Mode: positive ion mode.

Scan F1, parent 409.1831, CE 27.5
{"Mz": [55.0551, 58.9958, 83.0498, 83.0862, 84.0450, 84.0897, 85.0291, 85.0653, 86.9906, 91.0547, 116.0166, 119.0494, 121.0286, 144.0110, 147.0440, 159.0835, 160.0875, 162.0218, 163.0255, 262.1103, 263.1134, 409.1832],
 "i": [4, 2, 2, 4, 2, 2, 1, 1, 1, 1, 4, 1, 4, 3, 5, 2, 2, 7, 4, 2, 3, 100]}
By mass alone: 160.0875 C9H10N3+, 91.0547 C7H7+, 85.0653 C5H9O+, 85.0291 C4H5O2+, 84.0450 C4H6NO+, 83.0862 C6H11+, 83.0498 C5H7O+. Often a marker: 91.0547 (benzyl or tropylium), 84.0450 (glutamate or glutamine fragment); isomers are possible.

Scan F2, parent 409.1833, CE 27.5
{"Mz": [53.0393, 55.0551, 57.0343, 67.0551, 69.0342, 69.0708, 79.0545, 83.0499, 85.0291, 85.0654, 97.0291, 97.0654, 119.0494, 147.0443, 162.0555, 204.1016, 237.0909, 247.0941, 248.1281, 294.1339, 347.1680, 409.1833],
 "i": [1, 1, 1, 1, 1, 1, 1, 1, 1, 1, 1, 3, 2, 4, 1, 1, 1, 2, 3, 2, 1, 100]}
Tentative composition C19H30NaO8+. (p = 0.58).
Peak assignments: 409.1833: C19H30NaO8+ precursor; 247.0941: C12H16NaO4+; 237.0909: C16H13O2+; 147.0443: C9H7O2+; 119.0494: C8H7O+; 97.0654: C6H9O+; 97.0291: C5H5O2+; 85.0654: C5H9O+; 85.0291: C4H5O2+; 83.0499: C5H7O+; 79.0545: C6H7+; 69.0708: C5H9+; 69.0342: C4H5O+; 67.0551: C5H7+; 57.0343: C3H5O+; 55.0551: C4H7+; 53.0393: C4H5+

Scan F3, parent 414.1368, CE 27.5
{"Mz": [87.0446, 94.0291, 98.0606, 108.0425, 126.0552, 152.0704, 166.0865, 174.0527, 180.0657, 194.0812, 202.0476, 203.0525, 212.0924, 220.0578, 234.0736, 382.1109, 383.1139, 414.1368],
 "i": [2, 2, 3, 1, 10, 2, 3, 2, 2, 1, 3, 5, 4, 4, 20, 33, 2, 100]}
Formula candidates: C16H25NNaO10+ (92% of fragment height). Mass differences fit CH4O to 382.1109, C6H12O6 to 234.0736. By mass alone: 126.0552 C6H8NO2+, 98.0606 C5H8NO+, 94.0291 C5H4NO+.

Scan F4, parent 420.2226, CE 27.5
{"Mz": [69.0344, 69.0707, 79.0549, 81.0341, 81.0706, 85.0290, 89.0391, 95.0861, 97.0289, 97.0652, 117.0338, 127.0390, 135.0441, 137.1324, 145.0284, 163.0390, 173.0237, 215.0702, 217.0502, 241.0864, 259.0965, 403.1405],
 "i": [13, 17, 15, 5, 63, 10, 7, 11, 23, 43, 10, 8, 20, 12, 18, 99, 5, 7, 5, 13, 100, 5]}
Tentative composition C19H34NO9+. (p = 0.58).
Possible structures for C19H30O9 [M+NH4]+ (probability): 0.07 C=CC(C)(CCC=C(C)C)OC1OC(COC(=O)CC(=O)O)C(O)C(O)C1O; 0.05 CC(C)=CCCC(C)=CCOC1OC(COC(=O)CC(=O)O)C(O)C(O)C1O; 0.88 something else
Peak assignments: 217.0502: C12H9O4+; 215.0702: C13H11O3+; 163.0390: C9H7O3+; 145.0284: C9H5O2+; 137.1324: C10H17+; 135.0441: C8H7O2+; 127.0390: C6H7O3+; 117.0338: C8H5O+; 97.0652: C6H9O+; 97.0289: C5H5O2+; 95.0861: C7H11+; 89.0391: C7H5+; 85.0290: C4H5O2+; 81.0706: C6H9+; 81.0341: C5H5O+; 79.0549: C6H7+; 69.0707: C5H9+; 69.0344: C4H5O+

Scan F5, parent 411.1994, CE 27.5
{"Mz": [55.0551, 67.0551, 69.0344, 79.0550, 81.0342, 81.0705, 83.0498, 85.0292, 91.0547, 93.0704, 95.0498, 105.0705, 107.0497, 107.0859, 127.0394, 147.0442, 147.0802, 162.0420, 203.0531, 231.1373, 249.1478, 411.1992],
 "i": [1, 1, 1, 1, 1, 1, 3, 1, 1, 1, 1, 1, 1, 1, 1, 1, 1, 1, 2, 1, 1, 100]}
C19H32NaO8+; most likely C19H32O8 as [M+Na]+. No structure assigned. (p = 0.81).
Possible structures for C19H32O8 [M+Na]+ (probability): 0.20 5a,6a-Epoxy-7E-megastigmene-3a,9e-diol 3-glucoside, CC(O)C=CC12OC1(C)CC(OC1OC(CO)C(O)C(O)C1O)CC2(C)C; 0.11 Phlomuroside, CC(C=CC12OC1(C)CC(O)CC2(C)C)OC1OC(CO)C(O)C(O)C1O; 0.69 something else
Peak assignments: 411.1992: C19H32NaO8+ precursor; 249.1478: C13H22NaO3+; 203.0531: C6H12NaO6+; 147.0802: C10H11O+; 147.0442: C9H7O2+; 127.0394: C6H7O3+; 107.0859: C8H11+; 107.0497: C7H7O+; 105.0705: C8H9+; 95.0498: C6H7O+; 93.0704: C7H9+; 91.0547: C7H7+; 85.0292: C4H5O2+; 83.0498: C5H7O+; 81.0705: C6H9+; 81.0342: C5H5O+; 79.0550: C6H7+; 69.0344: C4H5O+; 67.0551: C5H7+; 55.0551: C4H7+

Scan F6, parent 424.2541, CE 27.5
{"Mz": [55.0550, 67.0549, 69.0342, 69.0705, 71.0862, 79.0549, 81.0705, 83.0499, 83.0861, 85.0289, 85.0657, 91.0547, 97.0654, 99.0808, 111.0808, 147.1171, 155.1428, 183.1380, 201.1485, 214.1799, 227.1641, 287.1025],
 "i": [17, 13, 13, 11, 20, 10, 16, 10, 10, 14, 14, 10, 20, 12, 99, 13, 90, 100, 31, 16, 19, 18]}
C19H38NO9+; most likely C19H34O9 as [M+NH4]+. No structure assigned. (p = 0.85).
Peak assignments: 227.1641: C13H23O3+; 214.1799: C12H24NO2+; 201.1485: C11H21O3+; 183.1380: C11H19O2+; 155.1428: C10H19O+; 147.1171: C11H15+; 111.0808: C7H11O+; 99.0808: C6H11O+; 97.0654: C6H9O+; 91.0547: C7H7+; 85.0657: C5H9O+; 85.0289: C4H5O2+; 83.0861: C6H11+; 83.0499: C5H7O+; 81.0705: C6H9+; 79.0549: C6H7+; 71.0862: C5H11+; 69.0705: C5H9+; 69.0342: C4H5O+; 67.0549: C5H7+; 55.0550: C4H7+

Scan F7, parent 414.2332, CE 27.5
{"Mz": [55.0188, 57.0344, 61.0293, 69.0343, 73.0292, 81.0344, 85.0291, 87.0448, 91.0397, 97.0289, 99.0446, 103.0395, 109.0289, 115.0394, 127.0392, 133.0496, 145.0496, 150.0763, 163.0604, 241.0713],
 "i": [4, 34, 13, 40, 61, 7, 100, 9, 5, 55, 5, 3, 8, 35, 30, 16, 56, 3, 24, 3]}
Tentatively hexyl 6-O-pentopyranosylhexopyranoside, CCCCCCOC1OC(COC2OCC(O)C(O)C2O)C(O)C(O)C1O or a related isomer (C17H32O10, [M+NH4]+). Class: Fatty Acyls. (p = 0.62).
Possible structures for C17H32O10 [M+NH4]+ (probability): 0.62 hexyl 6-O-pentopyranosylhexopyranoside, CCCCCCOC1OC(COC2OCC(O)C(O)C2O)C(O)C(O)C1O; 0.03 1-Hexanol arabinosylglucoside, CCCCCCOC1OC(COC2OC(CO)C(O)C2O)C(O)C(O)C1O; 0.35 something else
Peak assignments: 163.0604: C6H11O5+; 145.0496: C6H9O4+; 133.0496: C5H9O4+; 127.0392: C6H7O3+; 115.0394: C5H7O3+; 109.0289: C6H5O2+; 99.0446: C5H7O2+; 97.0289: C5H5O2+; 91.0397: C3H7O3+; 87.0448: C4H7O2+; 85.0291: C4H5O2+; 81.0344: C5H5O+; 73.0292: C3H5O2+; 69.0343: C4H5O+; 61.0293: C2H5O2+; 57.0344: C3H5O+

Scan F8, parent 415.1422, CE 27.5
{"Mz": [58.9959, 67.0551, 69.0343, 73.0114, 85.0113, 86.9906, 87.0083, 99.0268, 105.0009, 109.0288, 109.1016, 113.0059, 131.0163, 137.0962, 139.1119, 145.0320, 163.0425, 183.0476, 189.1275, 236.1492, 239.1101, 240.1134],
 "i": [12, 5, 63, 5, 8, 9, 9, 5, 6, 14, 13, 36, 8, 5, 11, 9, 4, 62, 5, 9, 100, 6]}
Mass differences fit C6H8O6 to 239.1101. By mass alone: 139.1119 C9H15O+, 109.1016 C8H13+, 109.0288 C6H5O2+, 87.0083 C3H3O3+.

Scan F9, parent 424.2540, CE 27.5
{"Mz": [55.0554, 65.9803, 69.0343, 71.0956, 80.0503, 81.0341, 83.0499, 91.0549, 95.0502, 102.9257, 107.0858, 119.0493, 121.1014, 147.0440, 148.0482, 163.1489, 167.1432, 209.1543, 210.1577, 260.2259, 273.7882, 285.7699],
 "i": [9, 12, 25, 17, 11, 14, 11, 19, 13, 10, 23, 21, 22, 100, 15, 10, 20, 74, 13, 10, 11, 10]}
By mass alone: 167.1432 C11H19O+, 163.1489 C12H19+, 121.1014 C9H13+, 107.0858 C8H11+, 91.0549 C7H7+, 83.0499 C5H7O+, 81.0341 C5H5O+. Often a marker: 91.0549 (benzyl or tropylium); isomers are possible.

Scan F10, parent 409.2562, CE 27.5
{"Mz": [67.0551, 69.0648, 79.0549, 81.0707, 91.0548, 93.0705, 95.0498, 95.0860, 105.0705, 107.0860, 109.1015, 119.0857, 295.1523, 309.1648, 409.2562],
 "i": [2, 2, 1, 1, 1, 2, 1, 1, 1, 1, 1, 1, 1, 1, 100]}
C21H38NaO6+; most likely C21H38O6 as [M+Na]+. No structure assigned. (p = 0.85).
Peak assignments: 409.2562: C21H38NaO6+ precursor; 295.1523: C14H24NaO5+; 119.0857: C9H11+; 109.1015: C8H13+; 107.0860: C8H11+; 105.0705: C8H9+; 95.0860: C7H11+; 95.0498: C6H7O+; 93.0705: C7H9+; 91.0548: C7H7+; 81.0707: C6H9+; 79.0549: C6H7+; 67.0551: C5H7+

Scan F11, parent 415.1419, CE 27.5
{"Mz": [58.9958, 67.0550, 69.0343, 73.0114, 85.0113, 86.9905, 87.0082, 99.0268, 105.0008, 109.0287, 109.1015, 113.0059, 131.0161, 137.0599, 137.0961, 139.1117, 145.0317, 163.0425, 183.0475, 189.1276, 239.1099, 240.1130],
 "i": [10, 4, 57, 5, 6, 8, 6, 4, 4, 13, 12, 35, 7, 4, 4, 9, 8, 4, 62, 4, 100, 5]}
Mass differences fit C6H8O6 to 239.1099. By mass alone: 139.1117 C9H15O+, 109.1015 C8H13+, 109.0287 C6H5O2+, 87.0082 C3H3O3+.

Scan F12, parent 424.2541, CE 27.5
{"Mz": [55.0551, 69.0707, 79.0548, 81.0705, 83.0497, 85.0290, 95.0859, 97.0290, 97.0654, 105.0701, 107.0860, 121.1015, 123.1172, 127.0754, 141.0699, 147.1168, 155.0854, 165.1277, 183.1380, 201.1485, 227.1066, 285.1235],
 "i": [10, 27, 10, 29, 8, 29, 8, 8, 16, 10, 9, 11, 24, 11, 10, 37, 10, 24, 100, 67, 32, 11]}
C19H38NO9+; most likely C19H34O9 as [M+NH4]+. No structure assigned. (p = 0.78).
Peak assignments: 227.1066: C15H15O2+; 201.1485: C11H21O3+; 183.1380: C11H19O2+; 165.1277: C11H17O+; 155.0854: C12H11+; 147.1168: C11H15+; 141.0699: C11H9+; 127.0754: C7H11O2+; 123.1172: C9H15+; 121.1015: C9H13+; 107.0860: C8H11+; 105.0701: C8H9+; 97.0654: C6H9O+; 97.0290: C5H5O2+; 95.0859: C7H11+; 85.0290: C4H5O2+; 83.0497: C5H7O+; 81.0705: C6H9+; 79.0548: C6H7+; 69.0707: C5H9+; 55.0551: C4H7+

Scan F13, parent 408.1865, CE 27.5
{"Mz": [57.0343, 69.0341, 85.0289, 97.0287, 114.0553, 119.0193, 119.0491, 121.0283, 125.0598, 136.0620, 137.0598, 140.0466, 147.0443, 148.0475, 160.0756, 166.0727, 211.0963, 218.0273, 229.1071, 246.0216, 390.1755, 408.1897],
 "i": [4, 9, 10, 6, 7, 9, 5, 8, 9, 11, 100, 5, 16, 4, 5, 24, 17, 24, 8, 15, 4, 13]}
Tentative composition C17H30NO10+. (p = 0.60).
Possible structures for C17H26O10 [M+NH4]+ (probability): 0.04 COC(=O)C1COC(OC2OC(CO)C(O)C(O)C2O)C2C(OC)=CCC12; 0.03 OCCc1ccc(OC(CO)CO)c(OC2OC(CO)C(O)C(O)C2O)c1; 0.03 COC(=O)C1=COC(OC2OC(CO)C(O)C(O)C2O)C2C(OC)CCC12; 0.90 something else
Peak assignments: 408.1897: C17H30NO10+ precursor; 390.1755: C17H28NO9+ (H2O lost); 229.1071: C11H17O5+; 211.0963: C11H15O4+; 160.0756: C10H10NO+; 147.0443: C9H7O2+; 137.0598: C8H9O2+; 125.0598: C7H9O2+; 121.0283: C7H5O2+; 119.0491: C8H7O+; 97.0287: C5H5O2+; 85.0289: C4H5O2+; 69.0341: C4H5O+; 57.0343: C3H5O+

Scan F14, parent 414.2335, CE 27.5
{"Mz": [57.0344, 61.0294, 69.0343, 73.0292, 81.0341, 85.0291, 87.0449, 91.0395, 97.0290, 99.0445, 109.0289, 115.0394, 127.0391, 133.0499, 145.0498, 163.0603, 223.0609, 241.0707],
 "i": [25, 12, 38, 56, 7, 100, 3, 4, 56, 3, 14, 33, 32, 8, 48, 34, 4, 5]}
Tentatively hexyl 6-O-pentopyranosylhexopyranoside, CCCCCCOC1OC(COC2OCC(O)C(O)C2O)C(O)C(O)C1O or a related isomer (C17H32O10, [M+NH4]+). Class: Fatty Acyls. (p = 0.62).
Possible structures for C17H32O10 [M+NH4]+ (probability): 0.62 hexyl 6-O-pentopyranosylhexopyranoside, CCCCCCOC1OC(COC2OCC(O)C(O)C2O)C(O)C(O)C1O; 0.03 1-Hexanol arabinosylglucoside, CCCCCCOC1OC(COC2OC(CO)C(O)C2O)C(O)C(O)C1O; 0.35 something else
Peak assignments: 163.0603: C6H11O5+; 145.0498: C6H9O4+; 133.0499: C5H9O4+; 127.0391: C6H7O3+; 115.0394: C5H7O3+; 109.0289: C6H5O2+; 97.0290: C5H5O2+; 91.0395: C3H7O3+; 85.0291: C4H5O2+; 81.0341: C5H5O+; 73.0292: C3H5O2+; 69.0343: C4H5O+; 61.0294: C2H5O2+; 57.0344: C3H5O+

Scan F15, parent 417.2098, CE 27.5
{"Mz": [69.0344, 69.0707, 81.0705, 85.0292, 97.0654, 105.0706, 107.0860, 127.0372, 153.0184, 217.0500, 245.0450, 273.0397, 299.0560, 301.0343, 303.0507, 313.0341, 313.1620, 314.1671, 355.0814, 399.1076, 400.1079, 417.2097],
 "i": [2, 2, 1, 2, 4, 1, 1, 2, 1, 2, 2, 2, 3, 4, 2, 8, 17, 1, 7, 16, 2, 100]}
By mass alone: 107.0860 C8H11+, 105.0706 C8H9+, 97.0654 C6H9O+, 85.0292 C4H5O2+, 81.0705 C6H9+.

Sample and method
Study organism: Lygodium japonicum
MS platform: Q Exactive
Project: Reference metabolome of Lygodium japonicum, several tissues, redundant spectra removed
